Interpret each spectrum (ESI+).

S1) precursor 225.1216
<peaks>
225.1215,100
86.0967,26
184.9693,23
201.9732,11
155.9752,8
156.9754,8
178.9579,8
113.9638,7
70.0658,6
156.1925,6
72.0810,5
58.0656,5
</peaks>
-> Best ion formula, uncertain: C9H18N2NaO3+. Another ion of the same compound would help confirm this. RT = 116 s

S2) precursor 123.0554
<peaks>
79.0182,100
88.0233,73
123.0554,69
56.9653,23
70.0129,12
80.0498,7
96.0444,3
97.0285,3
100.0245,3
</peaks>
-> Ion C6H7N2O+, likely [M+H]+ of C6H6N2O; structure open. RT = 117 s

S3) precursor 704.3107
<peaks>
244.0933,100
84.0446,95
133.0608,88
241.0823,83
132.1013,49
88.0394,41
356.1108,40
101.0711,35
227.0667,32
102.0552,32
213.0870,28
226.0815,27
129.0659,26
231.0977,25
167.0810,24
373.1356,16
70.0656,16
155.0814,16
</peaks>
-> Low-mass fragments fit 129.0659 C5H9N2O2+, 102.0552 C4H8NO2+, 101.0711 C4H9N2O+, 88.0394 C3H6NO2+, 84.0446 C4H6NO+, 70.0656 C4H8N+. RT = 118 s

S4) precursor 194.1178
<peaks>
194.1178,100 <precursor>
135.0442,55 <C8H7O2+ loss of C3H9N>
58.0657,17 <C3H8N+>
89.0597,3
107.0492,2 <C7H7O+ loss of C4H9NO>
188.9246,2
170.9730,2
136.0475,1
</peaks>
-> [M]+ of C11H16NO2; best candidate, uncertain: (4-carboxyphenyl)methyl-trimethylazanium, C[N+](C)(C)Cc1ccc(C(=O)O)cc1. Estimated probability 0.58. RT = 119 s.
Structure candidates for C11H16NO2 [M]+, most likely first: (4-carboxyphenyl)methyl-trimethylazanium, C[N+](C)(C)Cc1ccc(C(=O)O)cc1: 58%; (3-carboxyphenyl)methyl-trimethylazanium, C[N+](C)(C)Cc1cccc(C(=O)O)c1: 6%; none of these: 36%

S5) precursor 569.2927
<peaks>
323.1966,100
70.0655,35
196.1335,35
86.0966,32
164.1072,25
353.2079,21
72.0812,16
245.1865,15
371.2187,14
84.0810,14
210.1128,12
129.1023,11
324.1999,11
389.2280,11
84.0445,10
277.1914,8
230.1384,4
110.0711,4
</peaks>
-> Losses from the precursor: C6H12O6 to 389.2280, C12H20O10 to 245.1865. Low-mass fragments fit 164.1072 C10H14NO+, 129.1023 C6H13N2O+, 86.0966 C5H12N+, 84.0810 C5H10N+, 84.0445 C4H6NO+, 72.0812 C4H10N+, 70.0655 C4H8N+. RT = 124 s

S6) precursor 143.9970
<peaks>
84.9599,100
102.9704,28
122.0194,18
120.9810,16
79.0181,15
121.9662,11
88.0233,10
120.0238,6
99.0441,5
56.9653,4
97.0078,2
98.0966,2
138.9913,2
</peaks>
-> Reads as inorganic or metal-containing ion. Estimated probability 0.80. RT = 126 s

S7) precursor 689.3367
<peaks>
72.0811,100 <C4H10N+>
229.1184,85
70.0655,74 <C4H8N+>
201.1236,69 <C9H17N2O3+>
358.1616,47
86.0966,38 <C5H12N+>
129.1022,30 <C6H13N2O+>
457.2273,28
102.0549,23 <C4H8NO2+>
84.0445,21 <C4H6NO+>
84.0807,19 <C5H10N+>
259.0929,13
171.1495,13 <C9H19N2O+>
199.1443,13 <C10H19N2O2+>
183.1133,13 <C9H15N2O2+>
185.0924,11 <C8H13N2O3+>
157.1335,10 <C8H17N2O+>
231.0988,10
</peaks>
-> Best ion formula, uncertain: C28H54N6NaO8S2+. Another ion of the same compound would help confirm this. Estimated probability 0.63. RT = 127 s

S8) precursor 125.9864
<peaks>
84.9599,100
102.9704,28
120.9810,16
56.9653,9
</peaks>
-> Reads as calcium adduct ion (CaC3H4NO2+). Estimated probability 0.65. RT = 127 s
